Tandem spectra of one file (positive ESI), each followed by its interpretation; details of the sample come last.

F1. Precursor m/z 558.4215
(99.0805, 5%) C6H11O+
(101.0962, 4%) C6H13O+
(115.0755, 15%) C6H11O2+
(117.0911, 100%) C6H13O2+
(175.1330, 48%) C9H19O3+
(233.1750, 17%) C12H25O4+
(291.2170, 5%) C15H31O5+
What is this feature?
[M+NH4]+ of C27H56O10; best candidate, uncertain: PPG (9), CC(O)COC(C)COC(C)COC(C)COC(C)COC(C)COC(C)COC(C)COC(C)CO. Class: Organooxygen compounds. Retention time: 8.5 min.
Possible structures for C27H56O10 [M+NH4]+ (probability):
  PPG (9), CC(O)COC(C)COC(C)COC(C)COC(C)COC(C)COC(C)COC(C)COC(C)CO 0.67
  something else 0.33

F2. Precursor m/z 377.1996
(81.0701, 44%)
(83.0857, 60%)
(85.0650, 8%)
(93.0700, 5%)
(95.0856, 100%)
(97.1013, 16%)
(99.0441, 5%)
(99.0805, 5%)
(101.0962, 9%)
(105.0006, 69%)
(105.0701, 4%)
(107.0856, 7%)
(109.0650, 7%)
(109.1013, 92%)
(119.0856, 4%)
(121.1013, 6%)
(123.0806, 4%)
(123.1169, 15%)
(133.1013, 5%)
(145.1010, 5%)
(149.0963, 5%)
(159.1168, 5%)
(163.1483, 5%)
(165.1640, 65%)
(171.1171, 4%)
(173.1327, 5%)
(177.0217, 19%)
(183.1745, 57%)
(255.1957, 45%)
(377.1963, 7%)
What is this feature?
Low-mass fragments fit 165.1640 C12H21+, 163.1483 C12H19+, 159.1168 C12H15+, 145.1010 C11H13+, 133.1013 C10H13+, 123.1169 C9H15+, 109.1013 C8H13+, 109.0650 C7H9O+, 107.0856 C8H11+, 101.0962 C6H13O+, 99.0805 C6H11O+, 97.1013 C7H13+, 95.0856 C7H11+, 93.0700 C7H9+, 85.0650 C5H9O+, 83.0857 C6H11+, 81.0701 C6H9+. Ranked ion formulas (unconfirmed): C18H33O6S+ (score 0.41, explains 100%). Retention time: 8.5 min.

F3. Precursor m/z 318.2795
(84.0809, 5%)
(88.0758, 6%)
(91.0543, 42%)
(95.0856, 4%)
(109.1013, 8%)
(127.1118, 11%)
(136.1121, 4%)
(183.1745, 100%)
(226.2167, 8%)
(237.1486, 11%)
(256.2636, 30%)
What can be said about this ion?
Ranked ion formulas (unconfirmed): C21H36NO+ (score 0.77, explains 89%). The first would be C21H35NO as [M+H]+. Under C21H36NO+: assigned ions: 226.2167 C14H28NO+, 183.1745 C12H23O+, 136.1121 C9H14N+, 127.1118 C8H15O+, 109.1013 C8H13+, 95.0856 C7H11+, 91.0543 C7H7+, 88.0758 C4H10NO+, 84.0809 C5H10N+. Retention time: 8.6 min.

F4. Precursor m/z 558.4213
(99.0805, 6%) C6H11O+
(101.0962, 4%) C6H13O+
(115.0755, 18%) C6H11O2+
(117.0911, 100%) C6H13O2+
(175.1330, 50%) C9H19O3+
(233.1749, 18%) C12H25O4+
(291.2168, 5%) C15H31O5+
What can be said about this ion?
[M+NH4]+ of C27H56O10; best candidate, uncertain: PPG (9), CC(O)COC(C)COC(C)COC(C)COC(C)COC(C)COC(C)COC(C)COC(C)CO. Class: Organooxygen compounds. Retention time: 8.6 min.
Possible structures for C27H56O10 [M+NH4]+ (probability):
  PPG (9), CC(O)COC(C)COC(C)COC(C)COC(C)COC(C)COC(C)COC(C)COC(C)CO 0.67
  something else 0.33

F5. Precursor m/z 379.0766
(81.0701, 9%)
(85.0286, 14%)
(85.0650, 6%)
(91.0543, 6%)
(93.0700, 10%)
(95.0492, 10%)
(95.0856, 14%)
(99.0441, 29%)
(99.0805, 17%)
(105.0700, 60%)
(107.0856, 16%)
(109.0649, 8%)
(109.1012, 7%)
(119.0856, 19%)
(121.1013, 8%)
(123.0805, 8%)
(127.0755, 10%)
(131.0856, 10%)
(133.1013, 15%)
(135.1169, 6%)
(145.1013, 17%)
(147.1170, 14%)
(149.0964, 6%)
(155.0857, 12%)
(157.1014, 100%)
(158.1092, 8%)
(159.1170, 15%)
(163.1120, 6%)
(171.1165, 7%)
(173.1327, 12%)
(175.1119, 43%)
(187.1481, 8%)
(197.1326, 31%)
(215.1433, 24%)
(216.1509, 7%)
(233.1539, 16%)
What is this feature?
Low-mass fragments fit 173.1327 C13H17+, 171.1165 C13H15+, 163.1120 C11H15O+, 159.1170 C12H15+, 157.1014 C12H13+, 155.0857 C12H11+, 149.0964 C10H13O+, 147.1170 C11H15+, 145.1013 C11H13+, 135.1169 C10H15+, 133.1013 C10H13+, 131.0856 C10H11+, 127.0755 C7H11O2+, 119.0856 C9H11+, 109.1012 C8H13+, 109.0649 C7H9O+, 107.0856 C8H11+, 105.0700 C8H9+, 99.0805 C6H11O+, 99.0441 C5H7O2+, 95.0856 C7H11+, 95.0492 C6H7O+, 93.0700 C7H9+, 91.0543 C7H7+, 85.0650 C5H9O+, 85.0286 C4H5O2+, 81.0701 C6H9+. Retention time: 8.7 min.

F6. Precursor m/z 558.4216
(99.0805, 6%) C6H11O+
(101.0962, 5%) C6H13O+
(115.0754, 22%) C6H11O2+
(117.0910, 100%) C6H13O2+
(175.1329, 46%) C9H19O3+
(233.1749, 19%) C12H25O4+
(291.2167, 6%) C15H31O5+
What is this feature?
[M+NH4]+ of C27H56O10; best candidate, uncertain: PPG (9), CC(O)COC(C)COC(C)COC(C)COC(C)COC(C)COC(C)COC(C)COC(C)CO. Class: Organooxygen compounds. Retention time: 8.7 min.
Possible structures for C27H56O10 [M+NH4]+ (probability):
  PPG (9), CC(O)COC(C)COC(C)COC(C)COC(C)COC(C)COC(C)COC(C)COC(C)CO 0.67
  something else 0.33

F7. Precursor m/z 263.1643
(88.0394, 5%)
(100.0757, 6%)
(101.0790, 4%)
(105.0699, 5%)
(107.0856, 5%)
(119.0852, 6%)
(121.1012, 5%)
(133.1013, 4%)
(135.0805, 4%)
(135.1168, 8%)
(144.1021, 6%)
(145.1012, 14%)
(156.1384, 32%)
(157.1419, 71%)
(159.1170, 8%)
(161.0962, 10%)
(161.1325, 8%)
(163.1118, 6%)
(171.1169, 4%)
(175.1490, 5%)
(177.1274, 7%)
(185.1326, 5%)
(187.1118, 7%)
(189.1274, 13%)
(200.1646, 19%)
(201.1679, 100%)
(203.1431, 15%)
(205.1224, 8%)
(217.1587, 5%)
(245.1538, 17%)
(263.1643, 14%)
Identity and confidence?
The ion is C16H23O3+. Much of the strong signal is not assigned to this ion. Retention time: 8.7 min.

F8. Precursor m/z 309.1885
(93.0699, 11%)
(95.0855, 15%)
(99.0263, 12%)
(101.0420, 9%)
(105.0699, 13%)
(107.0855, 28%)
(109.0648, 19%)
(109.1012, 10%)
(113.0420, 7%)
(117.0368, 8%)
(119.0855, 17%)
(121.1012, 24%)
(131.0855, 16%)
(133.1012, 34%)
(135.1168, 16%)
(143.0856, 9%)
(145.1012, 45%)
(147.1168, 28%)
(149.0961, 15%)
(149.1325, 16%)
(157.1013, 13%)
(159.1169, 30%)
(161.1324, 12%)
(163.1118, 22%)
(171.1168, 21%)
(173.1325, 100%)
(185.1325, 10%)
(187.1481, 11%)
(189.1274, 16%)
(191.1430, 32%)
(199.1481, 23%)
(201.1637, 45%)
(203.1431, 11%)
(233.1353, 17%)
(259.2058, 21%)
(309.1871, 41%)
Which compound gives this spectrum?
Low-mass fragments fit 173.1325 C13H17+, 163.1118 C11H15O+, 161.1324 C12H17+, 159.1169 C12H15+, 149.1325 C11H17+, 149.0961 C10H13O+, 147.1168 C11H15+, 145.1012 C11H13+, 135.1168 C10H15+, 133.1012 C10H13+, 131.0855 C10H11+, 119.0855 C9H11+, 109.1012 C8H13+, 109.0648 C7H9O+, 107.0855 C8H11+, 105.0699 C8H9+, 95.0855 C7H11+, 93.0699 C7H9+. Ranked ion formulas (unconfirmed): C18H29O2S+ (score 0.48, explains 100%). Retention time: 8.8 min.

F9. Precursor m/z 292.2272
(81.0701, 15%) C6H9+
(85.0649, 21%) C5H9O+
(93.0701, 17%) C7H9+ (loss of C11H21NO2)
(95.0491, 29%) C6H7O+ (loss of C12H23NO)
(95.0856, 25%) C7H11+ (loss of C11H19NO2)
(107.0858, 21%) C8H11+ (loss of C10H19NO2)
(109.0648, 19%) C7H9O+ (loss of C11H21NO)
(109.1011, 21%) C8H13+ (loss of C10H17NO2)
(113.0598, 100%) C6H9O2+ (loss of C12H21N)
(119.0856, 25%) C9H11+ (loss of C9H19NO2)
(121.1011, 21%)
(149.0961, 17%) C10H13O+ (loss of C8H17NO)
(157.0862, 47%)
(157.1010, 17%) C12H13+ (loss of C6H17NO2)
(160.1211, 16%)
(163.1118, 19%) C11H15O+ (loss of C7H15NO)
(172.1208, 18%)
(174.1357, 22%)
(175.1118, 16%) C12H15O+ (loss of C6H15NO)
(177.1276, 16%) C12H17O+ (loss of C6H13NO)
(190.1322, 16%)
(199.1329, 32%)
(201.1275, 40%)
(215.1435, 30%) C15H19O+ (loss of C3H11NO)
(216.1471, 33%)
(217.1222, 18%)
(232.1422, 18%)
(232.1779, 32%)
(234.1581, 19%)
(246.1937, 29%)
(256.1778, 18%)
(257.1552, 20%)
(257.1896, 29%) C18H25O+ (loss of H2O + NH3)
(274.1879, 71%)
(275.1651, 23%)
(292.2288, 40%) precursor
Best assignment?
Ion formula probably C18H30NO2+. Retention time: 8.8 min.

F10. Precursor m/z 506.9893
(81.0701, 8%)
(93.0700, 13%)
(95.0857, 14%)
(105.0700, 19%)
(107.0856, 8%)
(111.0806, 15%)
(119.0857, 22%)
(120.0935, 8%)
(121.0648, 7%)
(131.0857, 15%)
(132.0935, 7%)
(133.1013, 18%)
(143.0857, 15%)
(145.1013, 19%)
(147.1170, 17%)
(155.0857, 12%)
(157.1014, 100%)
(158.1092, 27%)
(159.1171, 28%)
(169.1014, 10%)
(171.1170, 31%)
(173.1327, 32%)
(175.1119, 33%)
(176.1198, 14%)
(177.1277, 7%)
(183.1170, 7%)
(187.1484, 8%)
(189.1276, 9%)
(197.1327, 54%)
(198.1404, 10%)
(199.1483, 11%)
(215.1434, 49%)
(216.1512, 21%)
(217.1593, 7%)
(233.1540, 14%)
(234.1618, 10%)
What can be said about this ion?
Low-mass fragments fit 173.1327 C13H17+, 171.1170 C13H15+, 169.1014 C13H13+, 159.1171 C12H15+, 157.1014 C12H13+, 155.0857 C12H11+, 147.1170 C11H15+, 145.1013 C11H13+, 143.0857 C11H11+, 133.1013 C10H13+, 131.0857 C10H11+, 121.0648 C8H9O+, 119.0857 C9H11+, 111.0806 C7H11O+, 107.0856 C8H11+, 105.0700 C8H9+, 95.0857 C7H11+, 93.0700 C7H9+, 81.0701 C6H9+. Retention time: 8.8 min.

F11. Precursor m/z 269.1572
(93.0699, 7%) C7H9+ (loss of C8H16O2S)
(95.0856, 5%) C7H11+ (loss of C8H14O2S)
(105.0699, 5%) C8H9+ (loss of C7H16O2S)
(107.0856, 16%) C8H11+ (loss of C7H14O2S)
(109.1012, 6%) C8H13+ (loss of C7H12O2S)
(119.0856, 7%) C9H11+ (loss of C6H14O2S)
(121.1012, 11%)
(131.0856, 5%) C10H11+ (loss of C5H14O2S)
(133.1012, 9%) C10H13+ (loss of C5H12O2S)
(135.1168, 5%) C10H15+ (loss of C5H10O2S)
(137.0962, 5%) C9H13O+ (loss of C6H12OS)
(145.1012, 7%) C11H13+ (loss of C4H12O2S)
(147.1169, 27%) C11H15+ (loss of C4H10O2S)
(149.1326, 16%) C11H17+ (loss of C4H8O2S)
(157.1014, 4%) C12H13+ (loss of C3H12O2S)
(159.1169, 8%) C12H15+ (loss of C3H10O2S)
(161.1326, 5%) C12H17+ (loss of C3H8O2S)
(171.1169, 26%) C13H15+ (loss of C2H10O2S)
(173.1326, 11%) C13H17+ (loss of C2H8O2S)
(177.1638, 6%) C13H21+ (loss of C2H4O2S)
(189.1275, 100%) C13H17O+ (loss of C2H8OS)
(201.1638, 8%) C15H21+ (loss of H4O2S)
(209.1098, 4%)
(269.1562, 14%) precursor
Which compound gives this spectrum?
Ion C15H25O2S+, likely [M+H]+ of C15H24O2S; structure open. Retention time: 8.9 min.

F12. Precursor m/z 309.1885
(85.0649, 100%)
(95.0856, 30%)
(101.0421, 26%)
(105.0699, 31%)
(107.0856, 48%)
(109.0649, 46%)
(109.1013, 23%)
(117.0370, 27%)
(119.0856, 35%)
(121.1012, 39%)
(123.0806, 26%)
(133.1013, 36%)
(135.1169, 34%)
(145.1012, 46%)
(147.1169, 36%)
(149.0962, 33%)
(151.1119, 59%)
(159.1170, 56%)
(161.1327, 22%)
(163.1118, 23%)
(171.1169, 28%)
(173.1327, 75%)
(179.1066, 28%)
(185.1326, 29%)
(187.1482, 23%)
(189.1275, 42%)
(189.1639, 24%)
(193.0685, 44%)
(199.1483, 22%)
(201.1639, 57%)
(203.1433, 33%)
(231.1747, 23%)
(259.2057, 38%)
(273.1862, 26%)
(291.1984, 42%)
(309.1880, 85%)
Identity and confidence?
Low-mass fragments fit 173.1327 C13H17+, 163.1118 C11H15O+, 161.1327 C12H17+, 159.1170 C12H15+, 151.1119 C10H15O+, 149.0962 C10H13O+, 147.1169 C11H15+, 145.1012 C11H13+, 135.1169 C10H15+, 133.1013 C10H13+, 119.0856 C9H11+, 109.1013 C8H13+, 109.0649 C7H9O+, 107.0856 C8H11+, 105.0699 C8H9+, 95.0856 C7H11+, 85.0649 C5H9O+. Ranked ion formulas (unconfirmed): C18H29O2S+ (score 0.31, explains 95%). Retention time: 8.9 min.

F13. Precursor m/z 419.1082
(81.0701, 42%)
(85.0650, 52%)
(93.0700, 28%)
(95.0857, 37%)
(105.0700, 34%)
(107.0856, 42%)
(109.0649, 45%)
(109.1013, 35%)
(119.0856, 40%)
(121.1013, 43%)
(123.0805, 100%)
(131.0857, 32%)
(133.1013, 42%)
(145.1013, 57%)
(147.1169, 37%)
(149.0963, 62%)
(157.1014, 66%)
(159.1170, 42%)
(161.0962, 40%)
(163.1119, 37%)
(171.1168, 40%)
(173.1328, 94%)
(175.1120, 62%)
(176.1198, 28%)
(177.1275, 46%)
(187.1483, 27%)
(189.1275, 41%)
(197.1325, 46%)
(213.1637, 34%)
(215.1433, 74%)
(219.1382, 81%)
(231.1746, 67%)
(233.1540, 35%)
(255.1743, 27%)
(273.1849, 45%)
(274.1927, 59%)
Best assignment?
Low-mass fragments fit 173.1328 C13H17+, 171.1168 C13H15+, 163.1119 C11H15O+, 159.1170 C12H15+, 157.1014 C12H13+, 149.0963 C10H13O+, 147.1169 C11H15+, 145.1013 C11H13+, 133.1013 C10H13+, 131.0857 C10H11+, 119.0856 C9H11+, 109.1013 C8H13+, 109.0649 C7H9O+, 107.0856 C8H11+, 105.0700 C8H9+, 95.0857 C7H11+, 93.0700 C7H9+, 85.0650 C5H9O+, 81.0701 C6H9+. Ranked ion formulas (unconfirmed): C19H19N2O9+ (score 0.11, explains 85%). Retention time: 9.0 min.

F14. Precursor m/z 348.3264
(81.0700, 2%) C6H9+
(91.0543, 36%) C7H7+
(95.0856, 2%) C7H11+
(99.0441, 2%)
(107.0855, 2%) C8H11+
(109.0649, 3%) C7H9O+
(109.1014, 2%) C8H13+
(111.0805, 5%) C7H11O+
(114.0915, 2%) C6H12NO+
(119.0857, 3%) C9H11+
(161.0962, 3%) C11H13O+ (loss of C12H29N)
(197.1172, 3%)
(204.1145, 3%)
(238.2527, 2%) C16H32N+ (loss of C7H10O)
(240.2687, 4%) C16H34N+ (loss of C7H8O)
(256.2637, 21%) C16H34NO+ (loss of C7H8)
(312.3262, 2%)
(348.3274, 100%) precursor
Which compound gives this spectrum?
Ion C23H42NO+, likely [M]+ of C23H42NO; structure open. Class: Benzene and substituted derivatives. Retention time: 9.0 min.

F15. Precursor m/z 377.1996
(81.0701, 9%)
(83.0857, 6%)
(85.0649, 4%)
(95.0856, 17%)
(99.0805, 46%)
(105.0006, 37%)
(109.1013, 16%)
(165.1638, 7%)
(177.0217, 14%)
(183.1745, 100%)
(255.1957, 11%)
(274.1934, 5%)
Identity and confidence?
Low-mass fragments fit 165.1638 C12H21+, 109.1013 C8H13+, 99.0805 C6H11O+, 95.0856 C7H11+, 83.0857 C6H11+, 81.0701 C6H9+. Ranked ion formulas (unconfirmed): C18H33O6S+ (score 0.34, explains 100%). Retention time: 9.0 min.

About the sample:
Source given for the study: environmental samples
MS platform: Q Exactive
Study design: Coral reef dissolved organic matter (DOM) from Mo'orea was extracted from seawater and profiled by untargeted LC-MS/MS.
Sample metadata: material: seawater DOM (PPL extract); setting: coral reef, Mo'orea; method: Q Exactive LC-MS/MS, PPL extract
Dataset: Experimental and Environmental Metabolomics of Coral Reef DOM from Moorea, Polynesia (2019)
